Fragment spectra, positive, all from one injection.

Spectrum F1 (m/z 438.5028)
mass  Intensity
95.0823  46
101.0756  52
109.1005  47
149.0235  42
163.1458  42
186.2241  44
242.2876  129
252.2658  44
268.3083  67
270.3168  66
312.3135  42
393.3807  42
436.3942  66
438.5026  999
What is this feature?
No formula scored well. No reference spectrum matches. RT 10.0 min.

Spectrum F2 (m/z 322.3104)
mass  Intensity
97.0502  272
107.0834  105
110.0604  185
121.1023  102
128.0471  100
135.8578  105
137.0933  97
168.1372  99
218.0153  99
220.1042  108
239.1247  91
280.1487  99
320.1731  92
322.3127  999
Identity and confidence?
Small ions: 110.0604 C6H8NO+, 97.0502 C3H5N4+. No formula scored well. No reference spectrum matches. RT 11.4 min.

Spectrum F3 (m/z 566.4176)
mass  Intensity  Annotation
126.0788  89
155.0089  175  C5H3N2O4+
165.1219  75
187.1556  127
201.1643  101  C15H21+
243.2362  73
251.1839  72
264.2669  129
394.2365  96
394.4038  274  C26H52NO+ (loss of C5H4N2O5)
425.3971  999
426.3983  158
426.4033  229
427.3973  108
Which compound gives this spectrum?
Tentative composition C31H56N3O6+. Estimated probability 0.58. RT 10.0 min.

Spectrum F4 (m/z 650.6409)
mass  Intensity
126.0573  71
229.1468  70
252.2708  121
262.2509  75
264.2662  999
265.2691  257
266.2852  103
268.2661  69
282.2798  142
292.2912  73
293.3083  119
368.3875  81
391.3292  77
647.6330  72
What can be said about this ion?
Ion formula C42H84NO3+; adduct and structure open. This scan alone may not settle the call. RT 9.6 min.

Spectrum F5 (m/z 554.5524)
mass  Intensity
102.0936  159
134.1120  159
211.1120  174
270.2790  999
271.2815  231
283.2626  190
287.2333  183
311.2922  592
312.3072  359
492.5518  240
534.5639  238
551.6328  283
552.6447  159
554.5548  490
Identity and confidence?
Tentative composition C35H72NO3+. This scan alone may not settle the call. Much of the strong signal is not assigned to this ion. RT 9.9 min.

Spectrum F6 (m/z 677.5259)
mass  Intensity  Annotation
95.0840  133
109.0984  142
184.0724  999
264.2705  149
265.2697  174
292.3011  121  C20H38N+
325.2739  757  C20H37O3+
326.2768  165
350.2424  201
536.5018  619  C34H66NO3+ (loss of C2H8NO4P)
537.4844  418
538.5126  176
675.5024  124
675.6307  162
Best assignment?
Tentative composition C36H74N2O7P+. This scan alone may not settle the call. Estimated probability 0.70. RT 10.4 min.

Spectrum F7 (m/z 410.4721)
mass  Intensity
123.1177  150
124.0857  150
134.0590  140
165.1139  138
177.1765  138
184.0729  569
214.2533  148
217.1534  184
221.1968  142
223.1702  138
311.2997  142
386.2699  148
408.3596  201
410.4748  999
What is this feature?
Small ions: 123.1177 C9H15+. No formula scored well. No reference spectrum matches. RT 11.1 min.

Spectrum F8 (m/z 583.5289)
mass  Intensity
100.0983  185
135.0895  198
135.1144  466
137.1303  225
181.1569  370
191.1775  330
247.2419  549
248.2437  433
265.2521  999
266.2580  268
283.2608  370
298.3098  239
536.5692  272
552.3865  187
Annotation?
Tentative composition C36H71O5+. Much of the strong signal is not assigned to this ion. RT 12.4 min.

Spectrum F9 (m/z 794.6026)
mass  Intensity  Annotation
146.9828  35
184.0728  999
185.0740  154
605.5438  49
651.5369  51  C43H71O4+ (loss of C3H14NO3P)
653.5445  90
654.5584  43  C39H77NO4P+ (loss of C7H8O3)
655.5721  39
734.5692  37
737.4593  72
738.4590  43
788.6042  34
792.5795  34
794.5969  107
Which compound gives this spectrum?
Probably PC O-38:5, C46H84NO7P, as [M+H]+. Estimated probability 0.75. RT 10.4 min.

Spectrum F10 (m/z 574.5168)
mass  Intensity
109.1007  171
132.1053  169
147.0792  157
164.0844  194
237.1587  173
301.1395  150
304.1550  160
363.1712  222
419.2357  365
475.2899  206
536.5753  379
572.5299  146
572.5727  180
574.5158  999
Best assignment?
Ion formula C35H69NNaO3+; adduct and structure open. Another ion of the same compound would help confirm this. RT 11.0 min.

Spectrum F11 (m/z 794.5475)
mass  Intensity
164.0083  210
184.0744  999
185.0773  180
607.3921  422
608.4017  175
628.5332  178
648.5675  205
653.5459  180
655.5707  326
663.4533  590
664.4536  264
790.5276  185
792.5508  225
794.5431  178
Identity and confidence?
No formula scored well. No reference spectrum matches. RT 12.1 min.

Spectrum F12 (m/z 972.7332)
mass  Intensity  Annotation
264.2708  569
433.3260  202
434.3419  158  C30H44NO+
612.6043  204
613.6061  160
630.6193  999  C42H80NO2+
631.6179  592
632.6270  330
648.6271  317  C42H82NO3+
734.5715  165  C44H78O8+•
756.5642  173  C42H78NO10+
782.5527  194  C44H78O11+•
954.7188  206
955.7299  279  C54H101NO12+•
Which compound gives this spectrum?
C54H102NO13+; most likely C54H101NO13 as [M+H]+. No structure assigned. Likely class: Sphingolipids. Estimated probability 0.89. RT 9.2 min.

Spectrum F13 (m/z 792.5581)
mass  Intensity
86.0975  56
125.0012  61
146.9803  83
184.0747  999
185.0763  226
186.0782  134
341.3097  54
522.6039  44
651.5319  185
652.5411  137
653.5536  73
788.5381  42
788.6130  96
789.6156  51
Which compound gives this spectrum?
Tentative composition C45H79NO8P+. This scan alone may not settle the call. RT 10.6 min.

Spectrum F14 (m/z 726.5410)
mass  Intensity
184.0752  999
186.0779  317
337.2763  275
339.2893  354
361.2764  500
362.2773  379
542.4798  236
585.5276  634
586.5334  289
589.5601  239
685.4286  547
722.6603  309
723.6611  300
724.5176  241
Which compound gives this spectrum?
Tentative composition C41H77NO7P+. This scan alone may not settle the call. RT 10.5 min.

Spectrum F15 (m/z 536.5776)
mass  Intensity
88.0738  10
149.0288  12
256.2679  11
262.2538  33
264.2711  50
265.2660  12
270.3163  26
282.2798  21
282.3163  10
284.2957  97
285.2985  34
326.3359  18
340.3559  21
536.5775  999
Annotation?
Tentatively N-octadecyloctadecanamide, CCCCCCCCCCCCCCCCCCNC(=O)CCCCCCCCCCCCCCCCC or a related isomer (C36H73NO, [M+H]+). RT 11.8 min.

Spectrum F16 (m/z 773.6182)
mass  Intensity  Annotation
95.0853  53  C7H11+
184.0730  999
185.0751  89
239.0932  47
341.3064  47  C21H41O3+
342.3085  62
385.2696  63
392.2908  38
628.5364  202
629.5456  124
630.5535  45
631.5562  65
633.5743  72
771.5930  73
Which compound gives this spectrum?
Tentative composition C43H86N2O7P+. Estimated probability 0.75. RT 12.3 min.

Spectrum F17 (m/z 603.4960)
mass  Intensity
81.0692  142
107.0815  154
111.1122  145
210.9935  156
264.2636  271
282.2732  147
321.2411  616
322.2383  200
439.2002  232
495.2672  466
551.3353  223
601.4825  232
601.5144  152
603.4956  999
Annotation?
Small ions: 107.0815 C3H11N2O2+, 81.0692 C6H9+. No formula scored well. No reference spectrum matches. RT 12.3 min.

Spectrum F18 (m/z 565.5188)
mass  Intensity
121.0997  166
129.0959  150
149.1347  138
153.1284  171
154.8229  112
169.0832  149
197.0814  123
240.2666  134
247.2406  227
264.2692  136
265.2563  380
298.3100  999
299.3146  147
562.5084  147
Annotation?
Tentative composition C36H69O4+. Much of the strong signal is not assigned to this ion. RT 9.2 min.

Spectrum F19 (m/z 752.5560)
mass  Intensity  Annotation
86.0930  105
109.1089  102
146.9798  186
184.0728  999
187.0881  120
337.2697  123
361.2747  176  C23H37O3+
363.2884  184  C23H39O3+
389.3047  193  C25H41O3+
551.4960  154
571.5214  124  C35H72O3P+ (loss of C8H7NO4)
573.4785  102
694.5134  179
697.4717  149
What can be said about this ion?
Tentative composition C43H79NO7P+. This scan alone may not settle the call. Estimated probability 0.82. RT 9.0 min.

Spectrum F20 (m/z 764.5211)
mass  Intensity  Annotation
101.0701  366
164.0076  94
184.0739  999
185.0753  94
186.0754  83
197.0936  87  C7H18O4P+
203.1788  83  C15H23+
260.1625  126
341.3036  185
361.2716  76
623.5055  343  C41H67O4+ (loss of C2H8NO4P)
624.5052  77
627.5350  537  C41H71O4+ (loss of C2H4NO4P)
761.5904  100
Annotation?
Tentative composition C43H75NO8P+. Estimated probability 0.81. RT 12.2 min.

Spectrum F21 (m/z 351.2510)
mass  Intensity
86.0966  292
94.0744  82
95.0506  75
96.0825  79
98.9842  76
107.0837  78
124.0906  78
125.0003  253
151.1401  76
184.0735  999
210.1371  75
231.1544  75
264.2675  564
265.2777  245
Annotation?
Small ions: 86.0966 C5H12N+. No formula scored well. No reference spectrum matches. RT 8.4 min.

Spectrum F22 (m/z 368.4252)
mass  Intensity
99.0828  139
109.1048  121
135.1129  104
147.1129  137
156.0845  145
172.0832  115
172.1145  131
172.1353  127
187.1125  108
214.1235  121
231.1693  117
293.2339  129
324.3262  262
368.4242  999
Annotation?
Tentative composition C25H54N+. Much of the strong signal is not assigned to this ion. RT 13.1 min.

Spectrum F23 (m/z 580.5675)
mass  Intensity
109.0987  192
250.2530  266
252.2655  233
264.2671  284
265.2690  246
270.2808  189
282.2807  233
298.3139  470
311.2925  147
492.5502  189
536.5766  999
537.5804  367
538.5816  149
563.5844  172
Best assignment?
Tentatively the lipid Cer 37:1;O2 (C37H73NO3, [M+H]+). RT 11.1 min.

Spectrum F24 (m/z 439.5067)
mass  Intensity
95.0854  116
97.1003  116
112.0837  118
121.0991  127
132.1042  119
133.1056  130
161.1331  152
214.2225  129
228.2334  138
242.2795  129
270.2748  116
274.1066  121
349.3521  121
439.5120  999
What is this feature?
Tentative composition C30H64N+. What was isolated is the M+1 isotope of that ion. RT 11.0 min.

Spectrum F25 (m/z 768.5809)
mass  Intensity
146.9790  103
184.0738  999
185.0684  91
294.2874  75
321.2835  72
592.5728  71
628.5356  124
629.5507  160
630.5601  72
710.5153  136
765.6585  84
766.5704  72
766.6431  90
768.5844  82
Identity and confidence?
No formula scored well. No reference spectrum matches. RT 10.9 min.

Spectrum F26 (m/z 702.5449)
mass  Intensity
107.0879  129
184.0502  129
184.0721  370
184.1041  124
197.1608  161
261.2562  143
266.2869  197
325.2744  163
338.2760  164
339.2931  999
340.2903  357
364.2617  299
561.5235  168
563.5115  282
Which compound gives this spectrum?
Ion formula C39H77NO7P+; adduct and structure open. RT 12.1 min.

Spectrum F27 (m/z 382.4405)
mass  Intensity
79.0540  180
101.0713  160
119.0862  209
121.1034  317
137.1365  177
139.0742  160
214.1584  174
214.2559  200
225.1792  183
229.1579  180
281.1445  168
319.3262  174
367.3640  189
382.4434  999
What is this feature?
Small ions: 119.0862 C9H11+, 101.0713 C4H9N2O+, 79.0540 C6H7+. No formula scored well. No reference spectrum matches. RT 10.1 min.

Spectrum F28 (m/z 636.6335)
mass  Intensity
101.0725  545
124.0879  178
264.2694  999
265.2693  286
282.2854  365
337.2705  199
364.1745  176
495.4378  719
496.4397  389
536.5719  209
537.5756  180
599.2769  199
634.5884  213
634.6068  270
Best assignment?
No formula scored well. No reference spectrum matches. RT 11.0 min.

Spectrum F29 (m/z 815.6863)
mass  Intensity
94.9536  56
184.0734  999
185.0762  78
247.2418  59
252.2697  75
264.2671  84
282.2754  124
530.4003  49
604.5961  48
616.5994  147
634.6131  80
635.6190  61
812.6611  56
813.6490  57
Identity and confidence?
Tentatively the lipid SM 41:3;O2 (C46H89N2O6P, [M+NH4]+). What was isolated is the M+1 isotope of that ion. Estimated probability 0.56. RT 12.7 min.

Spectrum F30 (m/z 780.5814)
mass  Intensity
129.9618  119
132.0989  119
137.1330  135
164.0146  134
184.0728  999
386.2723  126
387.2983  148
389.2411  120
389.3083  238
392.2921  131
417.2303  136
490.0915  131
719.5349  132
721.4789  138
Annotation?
Tentative composition C45H81NO7P+. RT 12.3 min.

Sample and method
Species: Homo sapiens sputum microbiota with fermented food microbes
MS platform: maXis
Treatment: co-culture with fermented food FF13
Material: cystic fibrosis sputum
Study: CF Sputum vs. Food
Accession: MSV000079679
